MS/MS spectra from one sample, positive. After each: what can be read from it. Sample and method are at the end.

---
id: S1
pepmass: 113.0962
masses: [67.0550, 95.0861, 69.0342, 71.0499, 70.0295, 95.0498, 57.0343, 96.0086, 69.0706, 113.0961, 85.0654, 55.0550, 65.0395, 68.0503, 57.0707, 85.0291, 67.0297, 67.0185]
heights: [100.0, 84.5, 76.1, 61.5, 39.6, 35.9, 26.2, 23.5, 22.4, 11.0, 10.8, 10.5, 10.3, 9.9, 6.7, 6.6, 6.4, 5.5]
ion: ["C5H7+", "C7H11+", "C4H5O+", "C4H7O+", null, null, "C3H5O+", null, "C5H9+", "precursor", "C5H9O+", "C4H7+", "C5H5+", null, "C4H9+", null, null, null]
Ion C7H13O+, likely [M+H]+ of C7H12O; structure open. Elutes at 0.2 min.
Possible structures for C7H12O [M+H]+ (probability): 4-Heptenal, CCC=CCCC=O (26%) | 2-methylcyclohexanone, CC1CCCCC1=O (7%) | 1-Hepten-3-one, C=CC(=O)CCCC (5%) | 1,6-Heptadien-4-ol, C=CCC(O)CC=C (3%) | not listed (59%)

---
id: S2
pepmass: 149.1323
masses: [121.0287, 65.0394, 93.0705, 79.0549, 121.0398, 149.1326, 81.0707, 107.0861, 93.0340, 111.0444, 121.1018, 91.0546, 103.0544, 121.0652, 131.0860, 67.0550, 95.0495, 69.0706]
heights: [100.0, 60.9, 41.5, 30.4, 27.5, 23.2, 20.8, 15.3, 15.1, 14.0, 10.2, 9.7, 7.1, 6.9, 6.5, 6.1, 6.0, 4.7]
ion: [null, "C5H5+", "C7H9+", "C6H7+", null, "precursor", "C6H9+", "C8H11+", null, null, "C9H13+", "C7H7+", null, null, null, "C5H7+", null, "C5H9+"]
Ion formula C11H17+; adduct and structure open. Elutes at 0.2 min.

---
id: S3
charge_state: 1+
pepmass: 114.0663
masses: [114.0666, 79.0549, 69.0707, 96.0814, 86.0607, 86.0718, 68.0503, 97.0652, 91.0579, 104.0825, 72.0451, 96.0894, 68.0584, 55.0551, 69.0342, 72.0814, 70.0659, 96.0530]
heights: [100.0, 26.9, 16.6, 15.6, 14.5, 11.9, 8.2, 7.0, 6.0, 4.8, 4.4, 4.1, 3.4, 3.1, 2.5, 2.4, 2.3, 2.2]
Ion formula C4H8N3O+; adduct and structure open. A better scan would help confirm this. Elutes at 0.2 min.

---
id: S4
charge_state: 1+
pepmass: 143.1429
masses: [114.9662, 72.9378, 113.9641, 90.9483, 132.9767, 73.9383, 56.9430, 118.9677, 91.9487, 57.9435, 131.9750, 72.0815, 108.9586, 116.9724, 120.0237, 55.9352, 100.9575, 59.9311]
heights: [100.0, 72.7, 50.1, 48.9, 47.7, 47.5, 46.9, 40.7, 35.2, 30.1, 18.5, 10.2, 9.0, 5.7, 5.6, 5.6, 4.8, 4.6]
Reads as inorganic or metal-containing ion. Elutes at 0.2 min.

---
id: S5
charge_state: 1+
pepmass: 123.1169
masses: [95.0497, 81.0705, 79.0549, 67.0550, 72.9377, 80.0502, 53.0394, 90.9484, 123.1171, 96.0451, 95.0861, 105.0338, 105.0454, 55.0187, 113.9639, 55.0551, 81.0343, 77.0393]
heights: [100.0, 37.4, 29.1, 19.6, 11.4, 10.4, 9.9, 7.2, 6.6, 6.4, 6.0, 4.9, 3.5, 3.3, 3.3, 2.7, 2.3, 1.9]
Best ion formula, uncertain: C9H15+. Elutes at 0.2 min.

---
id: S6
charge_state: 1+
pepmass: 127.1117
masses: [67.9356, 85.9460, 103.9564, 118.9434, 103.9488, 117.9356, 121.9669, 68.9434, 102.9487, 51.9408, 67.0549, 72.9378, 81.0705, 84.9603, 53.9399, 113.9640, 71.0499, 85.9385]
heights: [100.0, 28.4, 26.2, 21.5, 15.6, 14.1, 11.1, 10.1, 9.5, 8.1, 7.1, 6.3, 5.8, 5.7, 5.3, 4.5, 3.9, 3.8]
Best ion formula, uncertain: C8H15O+. Much of the strong signal is not assigned to this ion. Elutes at 0.2 min.

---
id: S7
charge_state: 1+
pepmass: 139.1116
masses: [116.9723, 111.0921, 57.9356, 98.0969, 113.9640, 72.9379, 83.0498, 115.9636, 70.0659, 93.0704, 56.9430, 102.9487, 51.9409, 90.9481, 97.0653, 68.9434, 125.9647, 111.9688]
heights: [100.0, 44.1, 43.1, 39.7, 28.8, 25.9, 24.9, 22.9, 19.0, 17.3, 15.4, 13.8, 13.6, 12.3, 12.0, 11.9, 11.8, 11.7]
Mass differences fit C3H6 to 97.0653, C2H6O to 93.0704, C4H8 to 83.0498. Small ions: 111.0921 C6H11N2+, 98.0969 C6H12N+, 97.0653 C6H9O+, 93.0704 C7H9+, 83.0498 C5H7O+, 70.0659 C4H8N+. Commonly read as 70.0659 (proline immonium), though other structures fit. No formula scored well. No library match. Elutes at 0.2 min.

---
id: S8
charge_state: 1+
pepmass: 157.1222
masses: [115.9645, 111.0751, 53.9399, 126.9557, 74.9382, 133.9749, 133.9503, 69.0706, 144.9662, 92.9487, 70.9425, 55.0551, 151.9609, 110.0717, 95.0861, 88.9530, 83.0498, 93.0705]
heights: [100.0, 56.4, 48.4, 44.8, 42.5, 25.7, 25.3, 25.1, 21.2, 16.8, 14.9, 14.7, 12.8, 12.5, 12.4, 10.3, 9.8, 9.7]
Ion C9H17O2+, likely [M+H]+ of C9H16O2; structure open. Much of the strong signal is not assigned to this ion. Elutes at 0.2 min.

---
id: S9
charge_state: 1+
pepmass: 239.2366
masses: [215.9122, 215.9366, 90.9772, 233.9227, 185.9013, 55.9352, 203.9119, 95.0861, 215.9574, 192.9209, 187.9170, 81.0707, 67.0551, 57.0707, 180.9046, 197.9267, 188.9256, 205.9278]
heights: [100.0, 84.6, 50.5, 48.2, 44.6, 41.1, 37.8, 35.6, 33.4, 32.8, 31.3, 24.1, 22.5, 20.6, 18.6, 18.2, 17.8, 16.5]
Small ions: 95.0861 C7H11+, 81.0707 C6H9+, 67.0551 C5H7+, 57.0707 C4H9+. No formula scored well. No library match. Elutes at 0.2 min.

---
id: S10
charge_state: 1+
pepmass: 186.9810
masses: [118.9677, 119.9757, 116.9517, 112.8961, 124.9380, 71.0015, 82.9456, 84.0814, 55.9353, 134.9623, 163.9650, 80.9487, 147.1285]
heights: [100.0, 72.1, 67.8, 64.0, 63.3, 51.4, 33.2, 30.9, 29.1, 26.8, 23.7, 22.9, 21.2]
Reads as inorganic or metal-containing ion. Elutes at 0.2 min.

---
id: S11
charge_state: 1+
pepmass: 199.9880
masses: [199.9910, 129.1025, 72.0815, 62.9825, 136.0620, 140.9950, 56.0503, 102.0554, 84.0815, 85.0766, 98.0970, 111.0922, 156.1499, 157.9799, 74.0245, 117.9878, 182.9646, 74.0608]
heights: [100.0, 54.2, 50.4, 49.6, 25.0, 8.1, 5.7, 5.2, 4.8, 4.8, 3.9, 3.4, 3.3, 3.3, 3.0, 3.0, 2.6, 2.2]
Reads as inorganic or metal-containing ion. A better scan would help confirm this. Elutes at 0.2 min.

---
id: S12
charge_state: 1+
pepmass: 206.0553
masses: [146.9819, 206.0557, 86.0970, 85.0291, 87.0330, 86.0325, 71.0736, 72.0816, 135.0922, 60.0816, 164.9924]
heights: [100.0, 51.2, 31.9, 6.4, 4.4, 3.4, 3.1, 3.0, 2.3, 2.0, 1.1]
ion: ["C2H5NaO4P+", "precursor", "C5H12N+", null, null, null, null, null, null, null, null]
[M+Na]+ of C5H14NO4P, probably Phosphocholine, C[N+](C)(C)CCOP(=O)([O-])O. Elutes at 0.3 min.
Possible structures for C5H14NO4P [M+Na]+ (probability): Phosphocholine, C[N+](C)(C)CCOP(=O)([O-])O (90%) | not listed (10%)

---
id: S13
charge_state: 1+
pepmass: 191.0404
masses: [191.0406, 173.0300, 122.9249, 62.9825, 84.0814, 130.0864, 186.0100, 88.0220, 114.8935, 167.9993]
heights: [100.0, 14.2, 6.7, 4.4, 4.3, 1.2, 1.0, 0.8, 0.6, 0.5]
Mass differences fit H2O to 173.0300. No formula scored well. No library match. Elutes at 0.3 min.

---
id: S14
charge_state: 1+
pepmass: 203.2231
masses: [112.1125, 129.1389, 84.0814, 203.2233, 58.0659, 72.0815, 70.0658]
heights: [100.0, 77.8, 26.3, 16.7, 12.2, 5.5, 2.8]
ion: [null, "C7H17N2+", "C5H10N+", "precursor", "C3H8N+", "C4H10N+", null]
Ion formula C10H27N4+; adduct and structure open. Class: Organonitrogen compounds. Elutes at 0.3 min.

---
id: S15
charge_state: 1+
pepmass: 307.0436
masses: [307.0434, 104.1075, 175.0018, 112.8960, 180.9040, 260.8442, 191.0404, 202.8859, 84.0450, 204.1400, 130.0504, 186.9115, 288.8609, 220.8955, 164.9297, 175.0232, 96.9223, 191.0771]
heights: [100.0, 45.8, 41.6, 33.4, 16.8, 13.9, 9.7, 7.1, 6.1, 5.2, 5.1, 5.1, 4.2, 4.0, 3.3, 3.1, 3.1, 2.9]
Mass differences fit C5H8O4 to 175.0018. Small ions: 130.0504 C5H8NO3+, 104.1075 C5H14NO+, 84.0450 C4H6NO+. Commonly read as 104.1075 (choline), though other structures fit. No formula scored well. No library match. Elutes at 0.3 min.

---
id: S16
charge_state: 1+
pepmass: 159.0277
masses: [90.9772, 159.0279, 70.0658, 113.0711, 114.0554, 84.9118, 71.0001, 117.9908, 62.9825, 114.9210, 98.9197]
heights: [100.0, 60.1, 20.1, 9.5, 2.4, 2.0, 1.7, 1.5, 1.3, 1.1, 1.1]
No formula scored well. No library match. Elutes at 0.3 min.

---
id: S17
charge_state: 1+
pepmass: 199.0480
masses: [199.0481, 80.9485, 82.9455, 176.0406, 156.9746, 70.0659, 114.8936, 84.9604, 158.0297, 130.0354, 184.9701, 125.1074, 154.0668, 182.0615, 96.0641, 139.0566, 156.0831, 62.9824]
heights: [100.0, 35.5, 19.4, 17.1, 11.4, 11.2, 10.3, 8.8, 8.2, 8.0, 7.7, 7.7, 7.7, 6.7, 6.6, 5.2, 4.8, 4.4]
No formula scored well. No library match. Elutes at 0.3 min.

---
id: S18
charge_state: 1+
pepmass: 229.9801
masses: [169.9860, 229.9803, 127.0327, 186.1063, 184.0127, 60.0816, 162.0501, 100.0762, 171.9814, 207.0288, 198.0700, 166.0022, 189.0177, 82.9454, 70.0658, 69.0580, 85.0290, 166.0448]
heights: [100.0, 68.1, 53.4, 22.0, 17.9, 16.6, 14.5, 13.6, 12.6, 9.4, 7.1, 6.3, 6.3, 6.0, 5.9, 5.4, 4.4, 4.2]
No formula scored well. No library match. Elutes at 0.3 min.

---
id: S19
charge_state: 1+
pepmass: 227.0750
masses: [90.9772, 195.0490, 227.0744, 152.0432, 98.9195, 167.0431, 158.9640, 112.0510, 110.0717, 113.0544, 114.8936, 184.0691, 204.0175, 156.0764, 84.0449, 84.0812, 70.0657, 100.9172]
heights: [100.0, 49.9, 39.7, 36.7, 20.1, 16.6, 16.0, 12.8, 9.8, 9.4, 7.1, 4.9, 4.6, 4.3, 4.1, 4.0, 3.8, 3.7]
Mass differences fit CH4O to 195.0490, C2H5NO2 to 152.0432. Small ions: 112.0510 C4H6N3O+. No formula scored well. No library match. Elutes at 0.3 min.

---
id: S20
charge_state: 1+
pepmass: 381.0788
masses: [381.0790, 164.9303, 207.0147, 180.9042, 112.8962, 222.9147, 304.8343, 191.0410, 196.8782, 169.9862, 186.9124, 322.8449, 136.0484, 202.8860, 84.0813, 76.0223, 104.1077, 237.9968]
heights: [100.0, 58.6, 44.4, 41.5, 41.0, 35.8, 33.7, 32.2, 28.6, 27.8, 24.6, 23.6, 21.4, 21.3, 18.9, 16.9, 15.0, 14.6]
Reads as inorganic or metal-containing ion. Elutes at 0.3 min.

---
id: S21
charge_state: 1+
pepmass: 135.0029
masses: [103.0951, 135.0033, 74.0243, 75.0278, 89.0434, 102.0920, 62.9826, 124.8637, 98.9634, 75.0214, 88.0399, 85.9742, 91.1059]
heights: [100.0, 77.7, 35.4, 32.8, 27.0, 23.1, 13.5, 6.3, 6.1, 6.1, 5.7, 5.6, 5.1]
No formula scored well. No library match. Elutes at 0.3 min.

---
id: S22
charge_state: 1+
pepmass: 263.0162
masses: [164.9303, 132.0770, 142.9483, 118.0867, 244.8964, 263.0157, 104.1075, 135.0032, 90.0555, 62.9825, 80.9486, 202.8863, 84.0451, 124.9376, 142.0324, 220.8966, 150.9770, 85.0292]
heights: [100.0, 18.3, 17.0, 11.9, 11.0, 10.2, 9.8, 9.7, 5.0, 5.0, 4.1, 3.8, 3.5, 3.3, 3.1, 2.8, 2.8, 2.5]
Reads as inorganic or metal-containing ion. A better scan would help confirm this. Elutes at 0.3 min.

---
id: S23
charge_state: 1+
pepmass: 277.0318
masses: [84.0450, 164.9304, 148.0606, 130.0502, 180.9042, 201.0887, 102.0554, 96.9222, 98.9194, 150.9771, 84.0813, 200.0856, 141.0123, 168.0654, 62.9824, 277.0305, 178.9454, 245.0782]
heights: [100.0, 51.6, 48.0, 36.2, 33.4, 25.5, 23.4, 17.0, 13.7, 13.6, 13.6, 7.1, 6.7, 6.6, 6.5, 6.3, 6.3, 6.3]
Reads as inorganic or metal-containing ion. Elutes at 0.3 min.

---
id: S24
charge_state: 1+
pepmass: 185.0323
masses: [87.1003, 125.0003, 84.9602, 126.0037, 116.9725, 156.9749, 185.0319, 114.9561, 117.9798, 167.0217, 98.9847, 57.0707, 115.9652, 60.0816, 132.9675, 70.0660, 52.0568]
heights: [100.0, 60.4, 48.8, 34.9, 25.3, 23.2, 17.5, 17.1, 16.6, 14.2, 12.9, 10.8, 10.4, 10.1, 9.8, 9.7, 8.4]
Best ion formula, uncertain: C5H10KN2O3+. Another ion of the same compound would help confirm this. Elutes at 0.3 min.

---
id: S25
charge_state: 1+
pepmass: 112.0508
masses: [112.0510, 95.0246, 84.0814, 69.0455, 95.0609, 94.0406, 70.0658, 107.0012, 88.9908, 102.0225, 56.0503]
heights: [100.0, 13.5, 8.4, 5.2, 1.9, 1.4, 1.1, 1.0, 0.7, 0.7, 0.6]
ion: ["precursor", "C4H3N2O+", null, "C3H5N2+", null, "C4H4N3+", null, null, null, null, "C3H6N+"]
[M+H]+ of C4H5N3O, probably Cytosine, N=c1ccnc(O)[nH]1. Elutes at 0.3 min.
Possible structures for C4H5N3O [M+H]+ (probability): Cytosine, N=c1ccnc(O)[nH]1 (76%) | not listed (24%)

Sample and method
Organism or sample type: Mus musculus
Mass spectrometer: Q Exactive Plus
Extract: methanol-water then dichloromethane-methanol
Treatment: influenza A virus infection
Material: lung tissue
Method: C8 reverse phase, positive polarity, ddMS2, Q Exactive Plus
Health: influenza
Latitude and longitude as deposited: 35.19 N, 97.44 W
Title: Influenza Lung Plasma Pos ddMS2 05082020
